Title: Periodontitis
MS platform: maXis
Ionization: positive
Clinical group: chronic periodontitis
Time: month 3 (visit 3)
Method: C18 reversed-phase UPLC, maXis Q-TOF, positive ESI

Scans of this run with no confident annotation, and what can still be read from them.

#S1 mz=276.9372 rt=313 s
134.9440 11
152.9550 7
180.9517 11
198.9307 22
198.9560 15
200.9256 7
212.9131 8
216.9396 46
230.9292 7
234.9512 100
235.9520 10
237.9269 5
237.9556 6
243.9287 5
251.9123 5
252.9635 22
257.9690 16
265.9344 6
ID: Likely inorganic or metal-containing ion. Confidence 0.80.

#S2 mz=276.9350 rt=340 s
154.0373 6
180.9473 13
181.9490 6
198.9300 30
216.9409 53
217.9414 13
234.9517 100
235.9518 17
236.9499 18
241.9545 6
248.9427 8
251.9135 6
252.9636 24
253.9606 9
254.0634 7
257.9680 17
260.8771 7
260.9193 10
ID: Likely inorganic or metal-containing ion. Confidence 0.80.

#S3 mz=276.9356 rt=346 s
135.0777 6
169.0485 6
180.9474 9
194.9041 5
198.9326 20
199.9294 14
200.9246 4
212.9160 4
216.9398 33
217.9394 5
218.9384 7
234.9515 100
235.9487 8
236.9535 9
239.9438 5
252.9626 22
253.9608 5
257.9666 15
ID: Likely inorganic or metal-containing ion. Confidence 0.80.

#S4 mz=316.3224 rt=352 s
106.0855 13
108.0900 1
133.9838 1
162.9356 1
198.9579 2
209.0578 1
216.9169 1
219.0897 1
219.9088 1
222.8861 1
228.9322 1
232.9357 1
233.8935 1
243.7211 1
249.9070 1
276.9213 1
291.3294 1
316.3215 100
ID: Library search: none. Formula: undetermined.

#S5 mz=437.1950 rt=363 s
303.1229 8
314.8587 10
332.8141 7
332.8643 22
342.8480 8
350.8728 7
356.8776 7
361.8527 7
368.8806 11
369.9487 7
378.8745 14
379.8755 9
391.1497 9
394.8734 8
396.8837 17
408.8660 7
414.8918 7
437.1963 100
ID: Tentative composition C24H30NaO6+. Another ion of the same compound would help confirm this.

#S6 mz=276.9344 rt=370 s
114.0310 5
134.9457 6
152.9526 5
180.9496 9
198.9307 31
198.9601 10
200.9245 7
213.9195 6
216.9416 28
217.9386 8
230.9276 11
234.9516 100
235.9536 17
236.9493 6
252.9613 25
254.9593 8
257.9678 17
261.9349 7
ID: Likely inorganic or metal-containing ion. Confidence 0.80.

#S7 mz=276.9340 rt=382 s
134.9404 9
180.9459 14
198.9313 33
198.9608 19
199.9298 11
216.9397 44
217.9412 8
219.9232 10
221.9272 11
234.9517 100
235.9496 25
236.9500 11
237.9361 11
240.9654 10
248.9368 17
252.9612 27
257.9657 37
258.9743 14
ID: Likely inorganic or metal-containing ion. Confidence 0.80.

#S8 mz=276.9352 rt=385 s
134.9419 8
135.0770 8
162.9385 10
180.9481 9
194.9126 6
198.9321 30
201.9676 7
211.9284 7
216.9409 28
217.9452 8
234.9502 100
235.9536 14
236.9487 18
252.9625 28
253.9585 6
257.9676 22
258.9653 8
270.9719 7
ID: Likely inorganic or metal-containing ion. Confidence 0.80.

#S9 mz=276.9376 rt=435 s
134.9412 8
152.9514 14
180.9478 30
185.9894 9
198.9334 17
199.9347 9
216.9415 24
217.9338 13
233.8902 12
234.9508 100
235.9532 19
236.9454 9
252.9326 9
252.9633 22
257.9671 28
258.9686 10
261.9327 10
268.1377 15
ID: Likely inorganic or metal-containing ion. This scan alone may not settle the call. Confidence 0.77.

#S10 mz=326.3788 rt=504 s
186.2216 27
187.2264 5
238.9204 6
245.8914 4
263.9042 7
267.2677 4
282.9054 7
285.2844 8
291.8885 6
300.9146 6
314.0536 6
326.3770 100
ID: Tentatively Didecyl-dimethylammonium, CCCCCCCCCC[N+](C)(C)CCCCCCCCCC or a related isomer (C22H48N, [M]+).

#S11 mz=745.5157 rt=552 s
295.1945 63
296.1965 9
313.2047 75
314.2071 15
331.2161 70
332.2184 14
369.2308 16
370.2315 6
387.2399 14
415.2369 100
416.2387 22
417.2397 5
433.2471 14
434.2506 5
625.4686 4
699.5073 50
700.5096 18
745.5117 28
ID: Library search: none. Tentative formulas, best first: C46H69N2O6+ (score 0.14, explains 100%). Neutral losses: CH2O2 to 699.5073.

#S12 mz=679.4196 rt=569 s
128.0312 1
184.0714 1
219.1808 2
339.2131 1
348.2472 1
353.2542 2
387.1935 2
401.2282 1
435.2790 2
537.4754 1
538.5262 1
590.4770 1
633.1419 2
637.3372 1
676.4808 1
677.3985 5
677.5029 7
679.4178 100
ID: Ion formula C39H60NaO8+; adduct and structure open. Another ion of the same compound would help confirm this.

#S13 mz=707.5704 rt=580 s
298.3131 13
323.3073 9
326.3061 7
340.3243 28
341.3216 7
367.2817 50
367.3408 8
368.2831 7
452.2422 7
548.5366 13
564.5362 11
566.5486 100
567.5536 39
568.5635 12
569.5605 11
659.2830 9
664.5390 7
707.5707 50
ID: Probably PE-Cer 36:0;O3, C38H79N2O7P, as [M+H]+. This scan alone may not settle the call. Confidence 0.89.
Peak formulas, by exact mass: 707.5707 C38H80N2O7P+ precursor | 566.5486 C36H72NO3+ | 564.5362 C36H70NO3+ | 367.3408 C27H43+ | 341.3216 C25H41+ | 340.3243 C21H42NO2+ | 326.3061 C20H40NO2+ | 323.3073 C20H39N2O+ | 298.3131 C19H40NO+

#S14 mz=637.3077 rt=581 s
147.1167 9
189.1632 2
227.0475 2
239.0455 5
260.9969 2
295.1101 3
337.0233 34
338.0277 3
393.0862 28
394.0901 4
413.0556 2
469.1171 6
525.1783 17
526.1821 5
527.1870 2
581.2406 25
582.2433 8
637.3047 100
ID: Tentative composition C33H51O8P2+. Confidence 0.58.
Peak formulas, by exact mass: 637.3047 C33H51O8P2+ precursor | 581.2406 C29H43O8P2+ | 525.1783 C25H35O8P2+ | 469.1171 C21H27O8P2+ | 413.0556 C17H19O8P2+ | 393.0862 C15H23O8P2+ | 189.1632 C14H21+ | 147.1167 C11H15+

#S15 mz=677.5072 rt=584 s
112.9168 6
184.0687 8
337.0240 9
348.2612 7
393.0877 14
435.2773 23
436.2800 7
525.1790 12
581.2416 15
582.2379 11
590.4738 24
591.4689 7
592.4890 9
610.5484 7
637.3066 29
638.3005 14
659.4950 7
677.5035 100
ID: Tentative composition C37H70N2NaO7+. Another ion of the same compound would help confirm this.

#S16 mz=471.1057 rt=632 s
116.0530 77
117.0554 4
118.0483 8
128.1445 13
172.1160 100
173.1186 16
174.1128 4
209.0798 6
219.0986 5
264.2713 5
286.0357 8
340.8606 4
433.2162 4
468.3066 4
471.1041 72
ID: Probably not a sample metabolite as such: aluminium adduct ion, AlC17H25O12Na+. Confidence 0.61.

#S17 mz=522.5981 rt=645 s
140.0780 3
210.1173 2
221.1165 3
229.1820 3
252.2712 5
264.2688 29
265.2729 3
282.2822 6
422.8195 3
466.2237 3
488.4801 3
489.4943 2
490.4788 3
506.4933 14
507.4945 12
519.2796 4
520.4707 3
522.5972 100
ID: Tentative composition C36H76N+. This scan alone may not settle the call.

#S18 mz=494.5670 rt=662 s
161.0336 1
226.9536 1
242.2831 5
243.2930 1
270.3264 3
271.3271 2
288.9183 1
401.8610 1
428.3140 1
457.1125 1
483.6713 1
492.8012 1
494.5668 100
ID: Tentative composition C34H72N+.

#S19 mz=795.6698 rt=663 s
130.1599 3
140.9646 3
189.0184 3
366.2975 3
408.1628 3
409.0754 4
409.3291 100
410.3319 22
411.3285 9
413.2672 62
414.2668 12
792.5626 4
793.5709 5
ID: Tentative composition C46H92NaO8+. Confidence 0.66.

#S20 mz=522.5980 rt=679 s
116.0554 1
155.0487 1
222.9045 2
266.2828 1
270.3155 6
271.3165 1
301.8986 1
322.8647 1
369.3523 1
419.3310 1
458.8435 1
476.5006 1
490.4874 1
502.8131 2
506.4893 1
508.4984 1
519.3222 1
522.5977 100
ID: Tentative composition C36H76N+.

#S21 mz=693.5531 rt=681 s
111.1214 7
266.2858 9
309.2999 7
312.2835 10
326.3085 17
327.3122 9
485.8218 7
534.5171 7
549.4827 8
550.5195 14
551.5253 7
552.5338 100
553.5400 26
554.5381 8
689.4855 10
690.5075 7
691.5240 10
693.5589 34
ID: A weak lead: PE-Cer 35:0;O3, C37H77N2O7P, [M+H]+. Confidence 0.93.
Peak formulas, by exact mass: 693.5589 C37H78N2O7P+ precursor | 552.5338 C35H70NO3+ | 550.5195 C35H68NO3+ | 326.3085 C20H40NO2+ | 266.2858 C18H36N+

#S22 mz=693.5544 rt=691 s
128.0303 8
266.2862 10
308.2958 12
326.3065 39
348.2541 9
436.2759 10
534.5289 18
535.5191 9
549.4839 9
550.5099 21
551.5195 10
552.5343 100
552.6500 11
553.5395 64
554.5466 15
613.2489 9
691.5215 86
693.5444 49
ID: Ion formula C37H78N2O7P+; adduct and structure open. This scan alone may not settle the call. Confidence 0.95.
Peak formulas, by exact mass: 552.5343 C35H70NO3+ | 535.5191 C34H67N2O2+ | 534.5289 C35H68NO2+ | 348.2541 C21H34NO3+ | 326.3065 C20H40NO2+ | 308.2958 C20H38NO+ | 266.2862 C18H36N+

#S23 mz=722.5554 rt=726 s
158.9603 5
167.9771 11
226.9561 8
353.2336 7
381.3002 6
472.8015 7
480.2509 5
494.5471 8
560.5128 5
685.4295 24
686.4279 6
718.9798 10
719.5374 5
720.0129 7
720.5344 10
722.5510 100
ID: Ion formula C40H77NNaO8+; adduct and structure open. Another ion of the same compound would help confirm this.

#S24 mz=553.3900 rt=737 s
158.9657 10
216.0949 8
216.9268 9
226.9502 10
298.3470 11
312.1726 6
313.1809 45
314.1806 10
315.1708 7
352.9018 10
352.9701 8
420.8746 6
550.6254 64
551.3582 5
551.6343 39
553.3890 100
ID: Tentative composition C30H58NaO5S+. This scan alone may not settle the call.

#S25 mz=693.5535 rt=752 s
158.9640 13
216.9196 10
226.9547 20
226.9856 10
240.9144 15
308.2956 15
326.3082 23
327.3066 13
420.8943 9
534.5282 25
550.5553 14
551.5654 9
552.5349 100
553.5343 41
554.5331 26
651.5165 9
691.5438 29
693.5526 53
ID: Probably PE-Cer 35:0;O3, C37H77N2O7P, as [M+H]+. This scan alone may not settle the call. Confidence 0.86.
Peak formulas, by exact mass: 693.5526 C37H78N2O7P+ precursor | 553.5343 C34H69N2O3+ | 552.5349 C35H70NO3+ | 550.5553 C36H72NO2+ | 534.5282 C35H68NO2+ | 327.3066 C24H39+ | 326.3082 C20H40NO2+ | 308.2956 C20H38NO+
